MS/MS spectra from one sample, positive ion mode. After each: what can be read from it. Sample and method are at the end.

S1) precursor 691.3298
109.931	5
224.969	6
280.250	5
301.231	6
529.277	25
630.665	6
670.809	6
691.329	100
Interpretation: Tentative composition C34H52NaO13+. It comes off at 427 s.

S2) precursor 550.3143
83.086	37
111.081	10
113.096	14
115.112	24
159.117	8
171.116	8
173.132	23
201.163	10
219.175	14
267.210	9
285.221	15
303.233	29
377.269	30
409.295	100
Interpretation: Tentative composition C26H49NO9P+. This scan alone may not settle the call. It comes off at 431 s.
Peaks:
  409.295: C24H41O5+
  377.269: C23H37O4+
  303.233: C20H31O2+
  285.221: C20H29O+
  267.210: C20H27+
  219.175: C15H23O+
  201.163: C15H21+
  173.132: C13H17+
  171.116: C13H15+
  159.117: C12H15+
  115.112: C7H15O+
  113.096: C7H13O+
  111.081: C7H11O+
  83.086: C6H11+

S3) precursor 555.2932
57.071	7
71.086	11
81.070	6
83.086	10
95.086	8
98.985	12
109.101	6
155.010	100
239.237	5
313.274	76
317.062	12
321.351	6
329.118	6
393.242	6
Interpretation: Likely the lipid LPI 16:0 (C25H49O12P, [M+H-H2O]+). It comes off at 434 s.
Peaks:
  321.351: C23H45+
  313.274: C19H37O3+
  239.237: C16H31O+
  155.010: C3H8O5P+
  109.101: C8H13+
  98.985: H4O4P+
  95.086: C7H11+
  83.086: C6H11+
  81.070: C6H9+
  71.086: C5H11+
  57.071: C4H9+

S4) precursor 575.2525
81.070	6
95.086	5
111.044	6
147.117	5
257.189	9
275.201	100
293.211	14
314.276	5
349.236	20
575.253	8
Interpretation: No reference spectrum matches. No confident formula. Small ions: 147.117 C11H15+, 111.044 C6H7O2+, 81.070 C6H9+. It comes off at 407 s.

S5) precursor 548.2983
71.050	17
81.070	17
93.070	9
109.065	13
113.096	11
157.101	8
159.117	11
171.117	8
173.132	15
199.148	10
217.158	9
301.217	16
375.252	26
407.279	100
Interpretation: Composition C26H47NO9P+; not identified further. This scan alone may not settle the call. It comes off at 414 s.
Peaks:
  407.279: C24H39O5+
  375.252: C23H35O4+
  301.217: C20H29O2+
  217.158: C15H21O+
  199.148: C15H19+
  173.132: C13H17+
  171.117: C13H15+
  159.117: C12H15+
  157.101: C12H13+
  113.096: C7H13O+
  109.065: C7H9O+
  93.070: C7H9+
  81.070: C6H9+
  71.050: C4H7O+

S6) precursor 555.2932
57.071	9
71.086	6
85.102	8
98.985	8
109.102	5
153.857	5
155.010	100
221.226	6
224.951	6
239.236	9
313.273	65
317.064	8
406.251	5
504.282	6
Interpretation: A weak lead: LPI 16:0, C25H49O12P, [M+H-H2O]+. It comes off at 399 s.
Peaks:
  317.064: C9H18O10P+
  313.273: C19H37O3+
  221.226: C16H29+
  155.010: C3H8O5P+
  109.102: C8H13+
  98.985: H4O4P+
  85.102: C6H13+
  71.086: C5H11+
  57.071: C4H9+

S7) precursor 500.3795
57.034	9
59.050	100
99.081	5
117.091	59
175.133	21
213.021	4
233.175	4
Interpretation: [M+NH4]+ of C24H50O9, probably PPG (8), CC(O)COC(C)COC(C)COC(C)COC(C)COC(C)COC(C)COC(C)CO. It comes off at 402 s.
Structure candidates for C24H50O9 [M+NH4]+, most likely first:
  PPG (8), CC(O)COC(C)COC(C)COC(C)COC(C)COC(C)COC(C)COC(C)CO, p=0.72
  CC(O)COC(C)COC(C)COC(C)COCC(C)OCC(C)OCC(C)OCC(C)O, p=0.06
  other, p=0.22
Peaks:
  233.175: C12H25O4+
  175.133: C9H19O3+
  117.091: C6H13O2+
  99.081: C6H11O+
  59.050: C3H7O+
  57.034: C3H5O+

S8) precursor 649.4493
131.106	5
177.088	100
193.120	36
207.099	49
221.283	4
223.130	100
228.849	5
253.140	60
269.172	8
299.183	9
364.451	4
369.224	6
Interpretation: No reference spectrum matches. No confident formula. It comes off at 442 s.

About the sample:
Source: Dioon edule
Acquired on: Orbitrap Fusion
Run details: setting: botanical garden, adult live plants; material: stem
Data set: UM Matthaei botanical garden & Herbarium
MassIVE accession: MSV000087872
